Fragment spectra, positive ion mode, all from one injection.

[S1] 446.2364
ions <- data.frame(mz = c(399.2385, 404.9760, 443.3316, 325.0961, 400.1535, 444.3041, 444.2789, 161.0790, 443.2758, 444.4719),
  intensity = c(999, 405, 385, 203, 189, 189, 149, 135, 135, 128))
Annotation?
[M+H]+ of C25H35NO4S; best candidate, uncertain: Lomibuvir, CC1CCC(C(=O)N(c2cc(C#CC(C)(C)C)sc2C(=O)O)C2CCC(O)CC2)CC1. RT = 10.1 min

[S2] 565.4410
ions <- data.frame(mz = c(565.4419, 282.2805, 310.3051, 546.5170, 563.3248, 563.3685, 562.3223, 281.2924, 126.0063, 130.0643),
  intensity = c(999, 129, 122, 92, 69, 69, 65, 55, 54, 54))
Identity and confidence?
Tentative composition C32H62NaO6+. This ion alone may not settle the call. RT = 9.7 min

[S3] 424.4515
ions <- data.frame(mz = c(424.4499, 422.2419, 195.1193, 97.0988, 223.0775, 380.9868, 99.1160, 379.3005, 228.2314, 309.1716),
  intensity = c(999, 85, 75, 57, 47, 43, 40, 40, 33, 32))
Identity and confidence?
Tentative composition C28H58NO+. A better scan would help confirm this. RT = 10.0 min

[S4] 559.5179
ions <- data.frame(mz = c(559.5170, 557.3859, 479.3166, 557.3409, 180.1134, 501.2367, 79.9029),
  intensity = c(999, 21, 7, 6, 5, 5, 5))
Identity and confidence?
Tentative composition C34H68N2NaO2+. This ion alone may not settle the call. RT = 10.5 min

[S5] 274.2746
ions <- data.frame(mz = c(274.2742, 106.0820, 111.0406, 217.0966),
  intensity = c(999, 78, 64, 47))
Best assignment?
Tentative composition C16H36NO2+. RT = 10.2 min

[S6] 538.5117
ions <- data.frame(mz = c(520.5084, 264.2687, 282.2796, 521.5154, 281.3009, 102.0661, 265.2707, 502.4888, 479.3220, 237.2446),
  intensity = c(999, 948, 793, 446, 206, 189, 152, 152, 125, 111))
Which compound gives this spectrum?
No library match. No confident formula. Losses from the precursor: 2 H2O to 502.4888. RT = 9.9 min

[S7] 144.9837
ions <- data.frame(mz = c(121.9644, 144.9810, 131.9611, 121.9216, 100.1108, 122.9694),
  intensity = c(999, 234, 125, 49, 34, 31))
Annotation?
Tentative composition C5H2N2NaS+. A better scan would help confirm this. Some main peaks are unassigned, so the spectrum may be mixed. RT = 10.0 min

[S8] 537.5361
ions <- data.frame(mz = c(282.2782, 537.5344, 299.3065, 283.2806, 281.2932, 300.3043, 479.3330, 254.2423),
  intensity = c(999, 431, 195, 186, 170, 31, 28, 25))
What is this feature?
Tentatively N-[2-(hexadecanoylamino)ethyl]hexadecanamide, CCCCCCCCCCCCCCCC(=O)NCCNC(=O)CCCCCCCCCCCCCCC or a related isomer (C34H68N2O2, [M+H]+). Likely class: Fatty Acyls. Confidence 0.68. RT = 10.5 min.
Possible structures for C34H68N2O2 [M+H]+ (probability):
  N-[2-(hexadecanoylamino)ethyl]hexadecanamide, CCCCCCCCCCCCCCCC(=O)NCCNC(=O)CCCCCCCCCCCCCCC (0.68)
  something else (0.32)
Fragment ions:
  m/z 537.5344 C34H69N2O2+ precursor
  m/z 299.3065 C18H39N2O+
  m/z 282.2782 C18H36NO+
  m/z 281.2932 C18H37N2+

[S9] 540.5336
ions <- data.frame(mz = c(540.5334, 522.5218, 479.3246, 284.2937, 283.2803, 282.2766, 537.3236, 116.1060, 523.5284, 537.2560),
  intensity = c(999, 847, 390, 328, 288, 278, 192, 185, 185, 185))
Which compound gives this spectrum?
Tentative composition C34H70NO3+. RT = 10.2 min

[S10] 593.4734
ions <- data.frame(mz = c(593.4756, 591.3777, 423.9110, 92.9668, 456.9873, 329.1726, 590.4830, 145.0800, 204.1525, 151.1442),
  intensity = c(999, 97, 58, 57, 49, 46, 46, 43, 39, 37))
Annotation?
Tentative composition C36H65O6+. A better scan would help confirm this. RT = 10.3 min

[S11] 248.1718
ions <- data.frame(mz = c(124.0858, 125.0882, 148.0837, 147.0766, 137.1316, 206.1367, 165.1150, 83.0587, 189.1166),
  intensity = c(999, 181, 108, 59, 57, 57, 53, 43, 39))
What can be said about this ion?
Tentative composition C16H23O2+. The selected precursor is its M+1 isotope peak. RT = 10.1 min

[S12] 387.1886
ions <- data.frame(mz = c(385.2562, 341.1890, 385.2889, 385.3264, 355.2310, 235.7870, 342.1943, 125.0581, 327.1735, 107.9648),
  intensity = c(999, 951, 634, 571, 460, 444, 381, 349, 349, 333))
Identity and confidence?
Tentative composition C21H27N2O5+. A better scan would help confirm this. RT = 10.1 min

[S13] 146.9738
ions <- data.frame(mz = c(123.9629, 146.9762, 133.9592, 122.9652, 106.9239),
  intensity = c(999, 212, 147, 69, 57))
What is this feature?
Reads as inorganic or metal-containing ion. Confidence 0.80. RT = 10.3 min

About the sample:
Source: Homo sapiens
Acquired on: maXis
Study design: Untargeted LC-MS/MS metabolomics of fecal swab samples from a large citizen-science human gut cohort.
Clinical group: unhealthy (not otherwise specified)
Material: feces
Extract: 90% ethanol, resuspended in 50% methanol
Data set: AmericanGut3K dataset
MassIVE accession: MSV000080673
